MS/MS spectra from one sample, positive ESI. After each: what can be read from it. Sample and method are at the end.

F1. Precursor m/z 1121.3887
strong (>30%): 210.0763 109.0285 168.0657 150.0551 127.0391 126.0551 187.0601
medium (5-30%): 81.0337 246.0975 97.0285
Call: Small ions: 168.0657 C8H10NO3+, 127.0391 C6H7O3+, 126.0551 C6H8NO2+, 109.0285 C6H5O2+, 97.0285 C5H5O2+, 81.0337 C5H5O+. RT = 215 s

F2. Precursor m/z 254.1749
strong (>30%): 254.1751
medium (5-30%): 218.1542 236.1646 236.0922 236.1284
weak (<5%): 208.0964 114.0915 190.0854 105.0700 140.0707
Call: Small ions: 140.0707 C7H10NO2+, 114.0915 C6H12NO+, 105.0700 C8H9+. RT = 216 s

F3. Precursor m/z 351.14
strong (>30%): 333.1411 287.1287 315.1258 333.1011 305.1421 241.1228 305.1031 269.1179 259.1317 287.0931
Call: Reads as calcium adduct ion (CaC18H28O2Cl+). (p = 0.57). RT = 215 s

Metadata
Source given for the study: environmental samples
Acquired on: Q Exactive
Material: seawater dissolved organic matter
Method: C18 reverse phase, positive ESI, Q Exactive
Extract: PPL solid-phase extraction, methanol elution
Latitude and longitude as deposited: 34.85 N, 121.48 W
Project: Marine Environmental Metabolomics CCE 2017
